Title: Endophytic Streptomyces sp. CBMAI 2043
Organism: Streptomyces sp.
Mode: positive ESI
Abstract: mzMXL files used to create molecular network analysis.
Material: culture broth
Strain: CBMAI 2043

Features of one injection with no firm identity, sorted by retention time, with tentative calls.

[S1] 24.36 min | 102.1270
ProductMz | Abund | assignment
51.0219 | 6 | 
58.0646 | 100 | C3H8N+ loss of C3H8
60.0809 | 28 | C3H10N+ loss of C3H6
61.0468 | 11 | 
72.0805 | 23 | C4H10N+ loss of C2H6
74.0963 | 27 | C4H12N+ loss of C2H4
75.0993 | 4 | 
77.0378 | 5 | 
102.1273 | 49 | C6H16N+ (precursor)
Annotation: Tentatively Triethylamine, CCN(CC)CC (C6H15N, [M+H]+). Likely class: Organonitrogen compounds. (p = 0.62).
Structure candidates for C6H15N [M+H]+, most likely first: Triethylamine, CCN(CC)CC 0.62 | none of these 0.38

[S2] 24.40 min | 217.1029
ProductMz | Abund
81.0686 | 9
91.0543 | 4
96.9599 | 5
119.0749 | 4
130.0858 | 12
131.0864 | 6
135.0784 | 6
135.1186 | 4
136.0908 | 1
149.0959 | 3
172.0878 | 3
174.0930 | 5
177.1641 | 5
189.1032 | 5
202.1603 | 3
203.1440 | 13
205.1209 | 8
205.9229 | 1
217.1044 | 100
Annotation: Fragments with one fitting formula: 91.0543 C7H7+. Possible markers: 91.0543 (benzyl or tropylium).

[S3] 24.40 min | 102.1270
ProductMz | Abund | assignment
58.0647 | 100 | C3H8N+ loss of C3H8
60.0806 | 9 | C3H10N+ loss of C3H6
61.0391 | 5 | 
62.0471 | 5 | 
72.0810 | 13 | C4H10N+ loss of C2H6
73.0791 | 3 | 
74.0966 | 73 | C4H12N+ loss of C2H4
75.0960 | 3 | 
77.0376 | 21 | 
102.1286 | 88 | C6H16N+ (precursor)
Annotation: Tentatively Triethylamine, CCN(CC)CC (C6H15N, [M+H]+). Likely class: Organonitrogen compounds. (p = 0.63).
Structure candidates for C6H15N [M+H]+, most likely first: Triethylamine, CCN(CC)CC 0.63 | none of these 0.37

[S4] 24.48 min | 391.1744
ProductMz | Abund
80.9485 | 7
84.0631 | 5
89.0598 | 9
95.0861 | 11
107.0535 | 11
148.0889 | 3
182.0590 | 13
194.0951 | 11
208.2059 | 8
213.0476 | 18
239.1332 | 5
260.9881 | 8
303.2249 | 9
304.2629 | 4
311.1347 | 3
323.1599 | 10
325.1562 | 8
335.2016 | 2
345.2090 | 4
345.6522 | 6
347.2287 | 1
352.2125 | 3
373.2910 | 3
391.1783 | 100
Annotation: Fragments with one fitting formula: 95.0861 C7H11+, 89.0598 C4H9O2+. Possible markers: 89.0598 (polyethylene glycol unit).

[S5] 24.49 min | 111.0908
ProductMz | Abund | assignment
55.0517 | 14 | 
69.0710 | 6 | 
70.0648 | 100 | C4H8N+ loss of C2H3N
71.0688 | 19 | 
111.0925 | 67 | C6H11N2+ (precursor)
Annotation: Composition C6H11N2+; not identified further. A better scan would help confirm this. (p = 0.98)

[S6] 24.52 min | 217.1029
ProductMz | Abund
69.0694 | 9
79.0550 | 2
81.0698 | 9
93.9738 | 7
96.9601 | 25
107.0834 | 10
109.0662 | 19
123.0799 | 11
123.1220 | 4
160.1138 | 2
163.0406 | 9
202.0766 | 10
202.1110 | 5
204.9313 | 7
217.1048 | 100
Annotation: Fragments with one fitting formula: 81.0698 C6H9+, 79.0550 C6H7+.

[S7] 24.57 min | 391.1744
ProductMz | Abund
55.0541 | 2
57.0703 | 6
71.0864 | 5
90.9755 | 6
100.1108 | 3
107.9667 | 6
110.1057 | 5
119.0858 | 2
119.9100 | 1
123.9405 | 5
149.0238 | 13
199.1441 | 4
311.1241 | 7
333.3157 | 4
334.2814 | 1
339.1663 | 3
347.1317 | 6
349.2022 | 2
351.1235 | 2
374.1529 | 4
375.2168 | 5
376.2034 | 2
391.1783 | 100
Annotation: Precursor loses NH3 to 374.1529. Fragments with one fitting formula: 119.0858 C9H11+, 71.0864 C5H11+, 57.0703 C4H9+, 55.0541 C4H7+.

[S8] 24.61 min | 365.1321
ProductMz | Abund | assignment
61.0409 | 6 | 
87.0531 | 11 | 
91.0548 | 3 | 
109.0759 | 5 | 
119.0863 | 7 | C9H11+
120.0901 | 4 | 
133.0852 | 12 | 
135.1160 | 3 | 
155.0860 | 100 | C12H11+
163.0761 | 4 | 
192.9525 | 9 | 
198.0481 | 13 | 
213.0130 | 10 | 
225.8788 | 7 | 
243.0999 | 4 | C13H16NaO3+ loss of C7H6O2
275.2323 | 5 | 
276.1162 | 4 | 
297.1575 | 3 | 
324.3251 | 12 | 
327.2289 | 7 | 
365.1362 | 72 | C20H22NaO5+ (precursor)
Annotation: Ion formula probably C20H22NaO5+. (p = 0.61).
Structure candidates for C20H22O5 [M+Na]+, most likely first: 4-O-[(4-phenoxyphenyl)methyl] 1-O-propyl butanedioate, CCCOC(=O)CCC(=O)OCc1ccc(Oc2ccccc2)cc1 0.32 | CCOC(=O)C(=COC1C=C(C)C(=O)O1)C1CCc2c(C)cccc21 0.04 | CCOC(=O)C(=COC1C=C(C)C(=O)O1)C1CCCc2ccccc21 0.03 | none of these 0.61

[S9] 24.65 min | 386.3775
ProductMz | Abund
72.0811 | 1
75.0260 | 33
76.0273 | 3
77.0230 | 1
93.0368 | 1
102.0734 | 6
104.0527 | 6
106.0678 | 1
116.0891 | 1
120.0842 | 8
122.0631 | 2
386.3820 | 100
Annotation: Tentative formulas, best first: C24H52NS+ 0.08.

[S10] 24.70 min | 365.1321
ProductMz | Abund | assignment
57.0677 | 6 | 
74.0963 | 5 | 
100.1127 | 3 | 
109.0759 | 6 | 
123.0417 | 10 | C5H8NaO2+
141.1269 | 4 | C9H17O+
153.0686 | 5 | 
155.0857 | 84 | C12H11+
188.9893 | 5 | 
203.0502 | 7 | 
216.0939 | 13 | C17H12+•
229.1007 | 8 | C18H13+ loss of C2H9NaO5
239.0222 | 5 | 
240.2685 | 14 | 
243.1000 | 6 | C13H16NaO3+ loss of C7H6O2
251.1310 | 10 | 
278.1188 | 4 | 
286.9340 | 3 | 
301.1937 | 9 | 
305.3108 | 6 | 
308.2896 | 4 | 
320.1890 | 7 | 
323.3143 | 4 | 
325.1407 | 3 | 
327.0786 | 15 | 
327.1540 | 4 | 
327.1915 | 3 | 
365.1363 | 100 | C20H22NaO5+ (precursor)
Annotation: Ion formula probably C20H22NaO5+. A better scan would help confirm this. (p = 0.69)

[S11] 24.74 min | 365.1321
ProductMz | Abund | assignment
58.0643 | 3 | 
69.0347 | 5 | 
86.0591 | 6 | 
87.0560 | 15 | 
98.0966 | 3 | 
98.9852 | 3 | 
107.9694 | 3 | 
109.0765 | 12 | 
121.1014 | 6 | C9H13+
125.0980 | 11 | 
127.0187 | 3 | 
145.0253 | 3 | C7H6NaO2+
155.0859 | 72 | C12H11+
189.0483 | 3 | 
198.0822 | 5 | 
203.0904 | 7 | 
215.0243 | 6 | 
289.1914 | 3 | 
323.3138 | 4 | 
324.3237 | 17 | 
327.0789 | 5 | 
327.1976 | 4 | 
338.3395 | 8 | 
365.1364 | 100 | C20H22NaO5+ (precursor)
Annotation: Ion formula probably C20H22NaO5+. A better scan would help confirm this. (p = 0.68)

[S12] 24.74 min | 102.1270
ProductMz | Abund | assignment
51.0220 | 9 | 
58.0648 | 100 | C3H8N+ loss of C3H8
60.0807 | 14 | C3H10N+ loss of C3H6
61.0407 | 7 | 
72.0804 | 16 | C4H10N+ loss of C2H6
73.0885 | 3 | 
74.0963 | 76 | C4H12N+ loss of C2H4
77.0380 | 17 | 
102.1282 | 51 | C6H16N+ (precursor)
Annotation: Tentatively Triethylamine, CCN(CC)CC (C6H15N, [M+H]+). Likely class: Organonitrogen compounds. (p = 0.63).
Structure candidates for C6H15N [M+H]+, most likely first: Triethylamine, CCN(CC)CC 0.63 | none of these 0.37

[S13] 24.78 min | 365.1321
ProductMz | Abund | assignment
61.0393 | 3 | 
73.0659 | 3 | 
91.0515 | 6 | 
98.9839 | 8 | 
100.1126 | 4 | 
109.0760 | 9 | 
119.0849 | 18 | C9H11+
124.1100 | 9 | 
155.0508 | 4 | 
155.0859 | 98 | C12H11+
163.0751 | 4 | 
184.9816 | 9 | 
221.2272 | 3 | 
240.2680 | 5 | 
243.0952 | 6 | 
266.2858 | 4 | 
306.1372 | 8 | 
308.2898 | 4 | 
309.1339 | 7 | 
320.0963 | 6 | 
322.3102 | 4 | 
324.3291 | 8 | 
365.1363 | 100 | C20H22NaO5+ (precursor)
Annotation: Ion formula probably C20H22NaO5+. (p = 0.60)

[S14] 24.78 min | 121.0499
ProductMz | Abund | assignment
52.0181 | 3 | C3H2N+ loss of C2H3N3
53.0190 | 2 | 
56.0496 | 4 | 
57.0703 | 2 | 
65.0383 | 3 | 
67.0285 | 16 | C3H3N2+ loss of C2H2N2
69.0435 | 3 | 
77.0380 | 4 | 
79.0411 | 2 | 
83.0867 | 2 | 
94.0405 | 50 | C4H4N3+ loss of HCN
95.0424 | 3 | 
95.0594 | 2 | 
106.0643 | 2 | 
107.0721 | 3 | 
107.0837 | 2 | 
121.0509 | 100 | C5H5N4+ (precursor)
Annotation: Tentatively Purine, c1ncc2nc[nH]c2n1 (C5H4N4, [M+H]+). (p = 0.67).
Structure candidates for C5H4N4 [M+H]+, most likely first: Purine, c1ncc2nc[nH]c2n1 0.67 | 2,4,7,8-tetrazabicyclo[4.2.1]nona-1(8),2,4,6(9)-tetraene, C1=NC=Nc2cc1[nH]n2 0.03 | none of these 0.30

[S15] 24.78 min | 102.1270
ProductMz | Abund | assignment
58.0648 | 100 | C3H8N+ loss of C3H8
59.0669 | 4 | 
60.0432 | 7 | 
60.0796 | 10 | 
65.0369 | 13 | 
70.0557 | 4 | 
72.0797 | 23 | 
73.0881 | 8 | 
74.0965 | 56 | C4H12N+ loss of C2H4
75.0994 | 3 | 
77.0379 | 3 | 
79.0534 | 6 | 
102.1280 | 94 | C6H16N+ (precursor)
Annotation: Ion formula probably C6H16N+. This spectrum alone may not be enough to confirm it. (p = 0.84).
Structure candidates for C6H15N [M+H]+, most likely first: Triethylamine, CCN(CC)CC 0.44 | none of these 0.56

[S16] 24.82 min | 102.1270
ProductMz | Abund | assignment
58.0649 | 100 | C3H8N+ loss of C3H8
59.0677 | 8 | 
60.0805 | 21 | C3H10N+ loss of C3H6
61.0486 | 3 | 
72.0803 | 17 | C4H10N+ loss of C2H6
74.0964 | 63 | C4H12N+ loss of C2H4
77.0384 | 14 | 
102.1280 | 29 | C6H16N+ (precursor)
Annotation: Tentatively Triethylamine, CCN(CC)CC (C6H15N, [M+H]+). Likely class: Organonitrogen compounds. (p = 0.63).
Structure candidates for C6H15N [M+H]+, most likely first: Triethylamine, CCN(CC)CC 0.63 | none of these 0.37

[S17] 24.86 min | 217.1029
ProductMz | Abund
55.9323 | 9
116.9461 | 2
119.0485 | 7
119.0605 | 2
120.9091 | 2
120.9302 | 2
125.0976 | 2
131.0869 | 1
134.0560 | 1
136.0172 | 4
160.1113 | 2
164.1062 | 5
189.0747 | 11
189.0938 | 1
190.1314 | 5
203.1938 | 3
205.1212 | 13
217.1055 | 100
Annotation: Precursor loses C2H4 to 189.0747.

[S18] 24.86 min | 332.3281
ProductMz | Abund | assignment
58.0644 | 32 | C3H8N+
89.0603 | 2 | 
91.0542 | 58 | C7H7+
92.0572 | 6 | 
117.0692 | 2 | 
119.0857 | 56 | C9H11+
120.0885 | 13 | 
212.2371 | 8 | C14H30N+ loss of C9H12
214.2529 | 2 | 
230.0337 | 4 | 
240.2689 | 64 | C16H34N+ loss of C7H8
241.2717 | 11 | 
293.2820 | 7 | 
332.3308 | 100 | C23H42N+ (precursor)
Annotation: Ion formula probably C23H42N+. (p = 0.79).
Structure candidates for C23H42N [M]+, most likely first: dodecyl-[(4-ethylphenyl)methyl]-dimethylazanium, CCCCCCCCCCCC[N+](C)(C)Cc1ccc(CC)cc1 0.27 | Benzyl-dimethyl-tetradecylammonium, CCCCCCCCCCCCCC[N+](C)(C)Cc1ccccc1 0.08 | dodecyl-dimethyl-(1-phenylpropan-2-yl)azanium, CCCCCCCCCCCC[N+](C)(C)C(C)Cc1ccccc1 0.06 | none of these 0.59

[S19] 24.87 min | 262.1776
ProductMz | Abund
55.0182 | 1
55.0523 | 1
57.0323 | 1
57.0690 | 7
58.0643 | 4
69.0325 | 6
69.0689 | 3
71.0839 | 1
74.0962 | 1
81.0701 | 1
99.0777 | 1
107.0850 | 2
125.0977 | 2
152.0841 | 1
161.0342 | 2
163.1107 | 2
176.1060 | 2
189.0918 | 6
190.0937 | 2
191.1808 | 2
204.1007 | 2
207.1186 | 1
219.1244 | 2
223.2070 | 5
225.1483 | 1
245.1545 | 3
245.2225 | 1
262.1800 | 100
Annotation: Ion formula probably C16H24NO2+.
